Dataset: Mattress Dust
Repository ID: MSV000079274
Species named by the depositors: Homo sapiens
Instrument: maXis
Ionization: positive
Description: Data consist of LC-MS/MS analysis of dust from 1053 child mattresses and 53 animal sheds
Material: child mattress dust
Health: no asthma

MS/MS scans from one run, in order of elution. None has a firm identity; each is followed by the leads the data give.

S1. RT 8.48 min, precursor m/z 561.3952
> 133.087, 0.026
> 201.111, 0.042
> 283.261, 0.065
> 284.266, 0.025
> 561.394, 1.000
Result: [M+Na]+ of C28H58O9; a weak lead is Octaethylene glycol monododecyl ether, CCCCCCCCCCCCOCCOCCOCCOCCOCCOCCOCCOCCO or something close to it. Another ion of the same compound would help confirm this. (p = 0.53).
Peak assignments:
- m/z 133.087 C6H13O3+
- m/z 283.261 C18H35O2+
- m/z 561.394 C28H58NaO9+ precursor

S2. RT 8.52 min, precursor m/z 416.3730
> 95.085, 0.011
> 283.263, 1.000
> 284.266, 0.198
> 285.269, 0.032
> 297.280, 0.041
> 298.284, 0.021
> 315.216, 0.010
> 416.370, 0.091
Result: Tentative composition C24H50NO4+. (p = 0.71).
Peak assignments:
- m/z 283.263 C18H35O2+
- m/z 297.280 C19H37O2+
- m/z 416.370 C24H50NO4+ precursor

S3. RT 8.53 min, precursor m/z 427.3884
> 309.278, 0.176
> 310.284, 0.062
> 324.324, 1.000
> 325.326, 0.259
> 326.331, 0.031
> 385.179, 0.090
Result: [M+H]+ of C25H50N2O3; a weak lead is carboxymethyl-dimethyl-[3-(octadecanoylamino)propyl]azanium, CCCCCCCCCCCCCCCCCC(=O)NCCC[N+](C)(C)CC(=O)[O-] or something close to it. (p = 0.67).
Peak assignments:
- m/z 309.278 C20H37O2+
- m/z 324.324 C21H42NO+
Candidates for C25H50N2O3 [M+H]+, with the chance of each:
- carboxymethyl-dimethyl-[3-(octadecanoylamino)propyl]azanium, CCCCCCCCCCCCCCCCCC(=O)NCCC[N+](C)(C)CC(=O)[O-]: 67%
- CC(C)CCCCCCCCCCCCCCC(=O)NCCC[N+](C)(C)CC(=O)[O-]: 6%
- something else: 27%

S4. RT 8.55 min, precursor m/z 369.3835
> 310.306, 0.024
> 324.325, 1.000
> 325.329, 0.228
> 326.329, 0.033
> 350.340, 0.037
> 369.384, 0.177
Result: Likely Stearamidopropyl dimethylamine, CCCCCCCCCCCCCCCCCC(=O)NCCCN(C)C or a close isomer (C23H48N2O, [M+H]+). Class: Fatty Acyls. (p = 0.80).
Peak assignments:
- m/z 324.325 C21H42NO+ (C2H7N lost)
- m/z 369.384 C23H49N2O+ precursor
Candidates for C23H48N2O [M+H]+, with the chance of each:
- Stearamidopropyl dimethylamine, CCCCCCCCCCCCCCCCCC(=O)NCCCN(C)C: 80%
- something else: 20%

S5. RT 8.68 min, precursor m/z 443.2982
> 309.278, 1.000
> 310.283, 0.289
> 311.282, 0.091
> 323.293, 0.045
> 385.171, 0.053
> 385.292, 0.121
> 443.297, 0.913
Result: C22H44NaO7+; most likely C22H44O7 as [M+Na]+. No structure assigned. This scan alone may not settle the call. (p = 0.71).
Candidates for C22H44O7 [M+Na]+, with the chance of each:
- 3,6,9,12,15-Pentaoxaheptacosanoicacid, CCCCCCCCCCCCOCCOCCOCCOCCOCC(=O)O: 33%
- something else: 67%

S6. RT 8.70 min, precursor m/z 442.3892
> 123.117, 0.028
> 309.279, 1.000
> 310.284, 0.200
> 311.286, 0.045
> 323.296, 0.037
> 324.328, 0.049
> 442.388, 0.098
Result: Tentative composition C26H52NO4+. This scan alone may not settle the call. (p = 0.85).
Peak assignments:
- m/z 309.279 C20H37O2+
- m/z 324.328 C21H42NO+
- m/z 442.388 C26H52NO4+ precursor

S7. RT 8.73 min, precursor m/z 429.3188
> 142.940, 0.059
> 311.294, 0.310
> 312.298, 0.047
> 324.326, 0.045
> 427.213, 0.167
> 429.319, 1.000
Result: The ion is C22H46NaO6+. Another ion of the same compound would help confirm this.

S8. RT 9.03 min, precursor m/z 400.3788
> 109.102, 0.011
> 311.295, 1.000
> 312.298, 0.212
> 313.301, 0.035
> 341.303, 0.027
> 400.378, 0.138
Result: [M]+ of C24H50NO3; a weak lead is 2-hydroxyethyl-dimethyl-(2-octadecanoyloxyethyl)azanium, CCCCCCCCCCCCCCCCCC(=O)OCC[N+](C)(C)CCO or something close to it. (p = 0.59).
Peak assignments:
- m/z 311.295 C20H39O2+ (C4H11NO lost)
- m/z 400.378 C24H50NO3+ precursor
Candidates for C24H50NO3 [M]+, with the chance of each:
- 2-hydroxyethyl-dimethyl-(2-octadecanoyloxyethyl)azanium, CCCCCCCCCCCCCCCCCC(=O)OCC[N+](C)(C)CCO: 59%
- something else: 41%
